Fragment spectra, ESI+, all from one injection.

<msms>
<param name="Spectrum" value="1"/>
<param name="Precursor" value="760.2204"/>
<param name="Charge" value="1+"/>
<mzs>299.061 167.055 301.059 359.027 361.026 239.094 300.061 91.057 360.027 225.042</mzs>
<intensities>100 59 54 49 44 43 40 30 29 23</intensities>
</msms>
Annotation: Likely siloxane background ion. Estimated probability 0.95. tR 716 s.

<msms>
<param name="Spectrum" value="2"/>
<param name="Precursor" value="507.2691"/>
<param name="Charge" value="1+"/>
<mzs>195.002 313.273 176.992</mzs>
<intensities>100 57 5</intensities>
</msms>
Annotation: Probably LPG 16:0, C22H45O9P, as [M+Na]+. Estimated probability 0.89. tR 602 s.
Assigned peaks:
  313.273: C19H37O3+
  195.002: C3H9NaO6P+
  176.992: C3H7NaO5P+

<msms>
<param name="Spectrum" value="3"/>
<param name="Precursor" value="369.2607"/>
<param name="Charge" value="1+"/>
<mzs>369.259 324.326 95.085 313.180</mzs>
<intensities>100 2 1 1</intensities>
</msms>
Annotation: The ion is C19H38NaO5+. This ion alone may not settle the call. tR 637 s.

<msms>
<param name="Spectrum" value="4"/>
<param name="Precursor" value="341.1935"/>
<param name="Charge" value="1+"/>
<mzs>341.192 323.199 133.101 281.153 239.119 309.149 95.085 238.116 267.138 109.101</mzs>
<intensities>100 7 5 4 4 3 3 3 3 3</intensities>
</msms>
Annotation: Best ion formula, uncertain: C22H29OS+. tR 564 s.

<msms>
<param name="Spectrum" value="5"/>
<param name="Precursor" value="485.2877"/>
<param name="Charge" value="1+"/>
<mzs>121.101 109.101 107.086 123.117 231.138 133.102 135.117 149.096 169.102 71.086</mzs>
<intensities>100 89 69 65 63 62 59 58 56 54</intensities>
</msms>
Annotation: Probably LPG 16:0, C22H45O9P, as [M+H]+. This ion alone may not settle the call. Estimated probability 0.86. tR 618 s.
Assigned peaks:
  231.138: C15H19O2+
  169.102: C13H13+
  149.096: C10H13O+
  135.117: C10H15+
  133.102: C10H13+
  123.117: C9H15+
  121.101: C9H13+
  109.101: C8H13+
  107.086: C8H11+
  71.086: C5H11+

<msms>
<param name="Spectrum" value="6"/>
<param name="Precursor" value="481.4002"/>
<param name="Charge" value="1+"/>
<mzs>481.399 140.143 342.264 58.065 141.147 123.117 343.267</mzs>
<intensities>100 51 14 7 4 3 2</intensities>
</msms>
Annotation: Ion C28H53N2O4+, likely [M+H]+ of C28H52N2O4; structure open. Class: Fatty Acyls. Estimated probability 0.99. tR 837 s.
Assigned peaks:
  481.399: C28H53N2O4+ precursor
  342.264: C19H36NO4+
  140.143: C9H18N+
  123.117: C9H15+
  58.065: C3H8N+
Possible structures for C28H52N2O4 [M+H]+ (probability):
  Bis(2,2,6,6-tetramethyl-4-piperidyl)sebacate, CC1(C)CC(OC(=O)CCCCCCCCC(=O)OC2CC(C)(C)NC(C)(C)C2)CC(C)(C)N1: 0.30
  CCCCCCCC(C(=O)OC1CC(C)(C)NC(C)(C)C1)C(=O)OC1CC(C)(C)NC(C)(C)C1: 0.04
  something else: 0.66

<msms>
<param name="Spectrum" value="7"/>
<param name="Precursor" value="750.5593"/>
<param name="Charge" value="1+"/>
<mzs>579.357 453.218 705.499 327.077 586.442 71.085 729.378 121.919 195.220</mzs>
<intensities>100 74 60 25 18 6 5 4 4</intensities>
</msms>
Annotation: Precursor loses C2H7N to 705.499. By mass alone: 71.085 C5H11+. tR 760 s.

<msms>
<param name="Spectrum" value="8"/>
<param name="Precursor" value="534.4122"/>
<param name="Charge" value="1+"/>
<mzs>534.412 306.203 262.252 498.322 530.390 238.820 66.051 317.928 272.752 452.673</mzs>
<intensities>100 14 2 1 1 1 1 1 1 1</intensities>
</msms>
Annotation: Ion C30H57NNaO5+, likely [M+Na]+ of C30H57NO5; structure open. A better scan would help confirm this. Estimated probability 0.86. tR 720 s.
Assigned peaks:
  534.412: C30H57NNaO5+ precursor
  306.203: C16H29NNaO3+
  262.252: C18H32N+
Possible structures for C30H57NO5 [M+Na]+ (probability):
  2-(8-tridecanoyloxypentadecanoylamino)acetic acid, CCCCCCCCCCCCC(=O)OC(CCCCCCC)CCCCCCC(=O)NCC(=O)O: 0.17
  CC(C)CCCCCCCCCC(=O)OC(CCCCCCCCCC(C)C)CC(=O)NCC(=O)O (in silico): 0.04
  5-dodecoxy-5-oxo-2-(tridecanoylamino)pentanoic acid, CCCCCCCCCCCCOC(=O)CCC(NC(=O)CCCCCCCCCCCC)C(=O)O: 0.03
  something else: 0.76

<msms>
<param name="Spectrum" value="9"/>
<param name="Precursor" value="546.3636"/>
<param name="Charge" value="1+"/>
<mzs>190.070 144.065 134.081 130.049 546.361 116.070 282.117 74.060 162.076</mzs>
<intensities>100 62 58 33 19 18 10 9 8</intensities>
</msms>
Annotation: Best ion formula, uncertain: C28H52NO9+. Estimated probability 0.51. tR 573 s.
Assigned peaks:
  546.361: C28H52NO9+ precursor
  282.117: C10H20NO8+
  190.070: C7H12NO5+
  162.076: C6H12NO4+
  144.065: C6H10NO3+
  134.081: C5H12NO3+
  130.049: C5H8NO3+
  116.070: C5H10NO2+
  74.060: C3H8NO+

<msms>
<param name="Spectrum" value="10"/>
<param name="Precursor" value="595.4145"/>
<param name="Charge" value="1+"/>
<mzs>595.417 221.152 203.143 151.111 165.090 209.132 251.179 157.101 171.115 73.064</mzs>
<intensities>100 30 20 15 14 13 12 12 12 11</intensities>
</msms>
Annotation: By mass alone: 157.101 C12H13+, 151.111 C10H15O+, 73.064 C4H9O+. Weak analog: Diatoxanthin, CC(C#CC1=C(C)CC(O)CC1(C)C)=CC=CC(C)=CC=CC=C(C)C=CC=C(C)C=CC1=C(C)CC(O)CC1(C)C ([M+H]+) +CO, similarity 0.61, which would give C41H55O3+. tR 585 s.

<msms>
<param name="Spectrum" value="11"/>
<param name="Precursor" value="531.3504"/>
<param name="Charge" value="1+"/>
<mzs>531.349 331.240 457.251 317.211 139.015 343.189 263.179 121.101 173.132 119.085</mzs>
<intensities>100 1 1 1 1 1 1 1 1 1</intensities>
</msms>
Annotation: Best ion formula, uncertain: C26H52NaO9+. This ion alone may not settle the call. tR 588 s.

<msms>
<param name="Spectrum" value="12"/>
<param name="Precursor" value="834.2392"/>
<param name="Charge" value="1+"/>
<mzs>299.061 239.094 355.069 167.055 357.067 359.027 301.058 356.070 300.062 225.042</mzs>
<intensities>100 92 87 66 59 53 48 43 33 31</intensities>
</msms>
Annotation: Not annotated. tR 829 s.

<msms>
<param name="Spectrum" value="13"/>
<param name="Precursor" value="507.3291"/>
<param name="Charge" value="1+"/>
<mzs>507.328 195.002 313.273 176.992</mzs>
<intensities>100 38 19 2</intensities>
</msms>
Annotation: The ion is C27H48NaO7+. This ion alone may not settle the call. tR 597 s.

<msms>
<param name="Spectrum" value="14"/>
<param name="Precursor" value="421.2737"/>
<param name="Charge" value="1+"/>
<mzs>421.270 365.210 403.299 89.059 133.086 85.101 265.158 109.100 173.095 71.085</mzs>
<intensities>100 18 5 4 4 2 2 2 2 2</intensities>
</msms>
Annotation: Precursor loses C4H8 to 365.210. By mass alone: 133.086 C6H13O3+, 109.100 C8H13+, 89.059 C4H9O2+, 85.101 C6H13+, 71.085 C5H11+. tR 649 s.

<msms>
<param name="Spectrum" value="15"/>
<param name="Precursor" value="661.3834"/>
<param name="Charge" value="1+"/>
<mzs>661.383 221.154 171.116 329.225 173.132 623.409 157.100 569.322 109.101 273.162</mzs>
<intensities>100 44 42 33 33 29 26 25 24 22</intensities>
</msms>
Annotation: By mass alone: 173.132 C13H17+, 171.116 C13H15+, 157.100 C12H13+, 109.101 C8H13+. tR 588 s.

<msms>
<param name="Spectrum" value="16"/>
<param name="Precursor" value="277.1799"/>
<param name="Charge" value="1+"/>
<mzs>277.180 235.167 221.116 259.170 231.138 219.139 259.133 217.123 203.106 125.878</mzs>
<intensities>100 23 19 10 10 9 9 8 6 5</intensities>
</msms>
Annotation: The ion is C17H25O3+. A better scan would help confirm this. tR 893 s.

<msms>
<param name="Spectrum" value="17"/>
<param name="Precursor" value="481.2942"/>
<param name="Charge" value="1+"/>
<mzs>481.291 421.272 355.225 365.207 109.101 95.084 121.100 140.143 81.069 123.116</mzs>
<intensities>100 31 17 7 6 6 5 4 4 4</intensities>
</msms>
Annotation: Precursor loses C2H4O2 to 421.272. By mass alone: 140.143 C9H18N+, 109.101 C8H13+, 81.069 C6H9+. Formula candidates: C22H45N2O7S+ 0.09. tR 628 s.

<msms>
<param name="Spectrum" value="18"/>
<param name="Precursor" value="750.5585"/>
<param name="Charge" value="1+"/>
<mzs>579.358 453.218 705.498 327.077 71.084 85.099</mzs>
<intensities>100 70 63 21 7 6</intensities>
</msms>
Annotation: Precursor loses C2H7N to 705.498. Formula candidates: C47H77NO4P+ 0.22. tR 835 s.

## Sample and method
Source given for the study: environmental samples
Instrument: LTQ Orbitrap Elite
Latitude and longitude as deposited: 32.58 N, 117.13 W
Site: Imperial Beach
Method: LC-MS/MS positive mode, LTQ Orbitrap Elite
Extract: PPL solid-phase extraction
Setting: surf zone
Material: seawater or river water
Title: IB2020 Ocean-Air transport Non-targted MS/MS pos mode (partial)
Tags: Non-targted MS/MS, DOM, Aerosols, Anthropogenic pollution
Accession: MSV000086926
